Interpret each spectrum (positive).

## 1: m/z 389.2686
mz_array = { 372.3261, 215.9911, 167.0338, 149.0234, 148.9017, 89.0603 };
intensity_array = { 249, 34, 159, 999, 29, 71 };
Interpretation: C24H37O4+; most likely C24H36O4 as [M+H]+. No structure assigned. Likely class: Benzene and substituted derivatives. RT = 11.1 min.
Candidates for C24H36O4 [M+H]+, with the chance of each: 4-O-(2-cyclohexylethyl) 1-O-octyl benzene-1,4-dicarboxylate, CCCCCCCCOC(=O)c1ccc(C(=O)OCCC2CCCCC2)cc1 0.10; 2-hexadec-15-enoxycarbonylbenzoic acid, C=CCCCCCCCCCCCCCCOC(=O)c1ccccc1C(=O)O 0.09; 2-O-(2-ethylcyclohexyl) 1-O-octyl benzene-1,2-dicarboxylate, CCCCCCCCOC(=O)c1ccccc1C(=O)OC1CCCCC1CC 0.08; 2-O-(2-cyclohexylethyl) 1-O-octyl benzene-1,2-dicarboxylate, CCCCCCCCOC(=O)c1ccccc1C(=O)OCCC1CCCCC1 0.03; something else 0.70

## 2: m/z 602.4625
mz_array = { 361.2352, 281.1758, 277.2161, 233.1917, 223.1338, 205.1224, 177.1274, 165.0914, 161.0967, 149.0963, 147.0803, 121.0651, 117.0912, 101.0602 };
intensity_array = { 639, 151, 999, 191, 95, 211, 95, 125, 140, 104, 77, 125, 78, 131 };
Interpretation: Tentative composition C33H64NO8+. RT = 11.1 min

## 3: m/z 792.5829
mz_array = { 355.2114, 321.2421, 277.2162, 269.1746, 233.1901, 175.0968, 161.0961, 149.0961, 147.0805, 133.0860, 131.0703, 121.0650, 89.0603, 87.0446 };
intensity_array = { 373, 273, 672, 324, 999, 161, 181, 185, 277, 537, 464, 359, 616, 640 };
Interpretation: C42H82NO12+; most likely C42H78O12 as [M+NH4]+. No structure assigned. RT = 11.1 min

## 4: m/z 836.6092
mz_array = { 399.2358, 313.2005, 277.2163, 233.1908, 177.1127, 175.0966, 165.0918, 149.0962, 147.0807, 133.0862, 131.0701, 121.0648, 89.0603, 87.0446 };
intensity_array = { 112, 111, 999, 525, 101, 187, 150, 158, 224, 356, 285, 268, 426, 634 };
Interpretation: C44H86NO13+; most likely C44H82O13 as [M+NH4]+. No structure assigned. RT = 11.1 min.
Candidates for C44H82O13 [M+NH4]+, with the chance of each: CCCCCCCCc1ccc(OCCOCCOCCOCCOCCOCCOCCOCCOCCOCCOCCOCCOCCCCCC)cc1 0.10; CCCCCCCCCc1ccc(OCCOCCOCCOCCOCCOCCOCCOCCOCCOCCOCCOCCOCC(C)CC)cc1 0.07; CCCCCCOCCOCCOCCOCCOCCOCCOCCOCCOCCOCCOCCOCCOc1ccc(C(C)(C)CC(C)(C)C)cc1 (in silico) 0.04; CCCCCCCCCc1ccc(OCCOCCOCCOCCOCCOCCOCCOCCOCCOCCOCCOCCOCCCCC)cc1 0.04; something else 0.75

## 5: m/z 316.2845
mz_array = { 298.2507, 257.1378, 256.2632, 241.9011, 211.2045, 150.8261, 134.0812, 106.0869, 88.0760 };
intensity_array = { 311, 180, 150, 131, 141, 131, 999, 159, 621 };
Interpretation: Mass differences fit C2H4O2 to 256.2632. Low-mass fragments fit 134.0812 C5H12NO3+, 106.0869 C4H12NO2+, 88.0760 C4H10NO+. Formula candidates: C18H38NO3+ (score 0.69, explains 59%). The first would be C18H37NO3 as [M+H]+. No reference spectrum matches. RT = 11.1 min

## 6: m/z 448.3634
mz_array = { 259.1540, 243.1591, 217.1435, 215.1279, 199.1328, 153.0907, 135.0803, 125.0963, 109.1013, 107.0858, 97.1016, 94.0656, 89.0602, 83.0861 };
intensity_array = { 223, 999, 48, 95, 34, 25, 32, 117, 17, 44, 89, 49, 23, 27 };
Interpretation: Low-mass fragments fit 125.0963 C8H13O+, 97.1016 C7H13+. Formula candidates: C24H50NO6+ (score 0.75, explains 84%). The first would be C24H46O6 as [M+NH4]+. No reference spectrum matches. RT = 11.2 min

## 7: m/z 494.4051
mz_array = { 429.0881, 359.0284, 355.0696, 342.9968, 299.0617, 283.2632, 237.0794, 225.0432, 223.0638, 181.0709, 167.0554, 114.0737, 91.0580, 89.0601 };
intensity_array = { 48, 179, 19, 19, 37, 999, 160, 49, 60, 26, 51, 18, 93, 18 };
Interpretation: Formula candidates: C26H56NO7+ (score 0.20, explains 39%). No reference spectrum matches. RT = 11.2 min

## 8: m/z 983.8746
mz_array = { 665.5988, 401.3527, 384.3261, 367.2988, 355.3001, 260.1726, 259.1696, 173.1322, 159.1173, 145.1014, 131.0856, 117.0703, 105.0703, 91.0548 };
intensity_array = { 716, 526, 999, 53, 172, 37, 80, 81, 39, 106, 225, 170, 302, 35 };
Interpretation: Low-mass fragments fit 131.0856 C10H11+, 117.0703 C9H9+, 105.0703 C8H9+. No formula scored well. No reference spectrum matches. RT = 11.3 min

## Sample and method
MS platform: Q Exactive
Run type: blank
Method: basic mobile phase
Data set: 2D-DOM I
Tags: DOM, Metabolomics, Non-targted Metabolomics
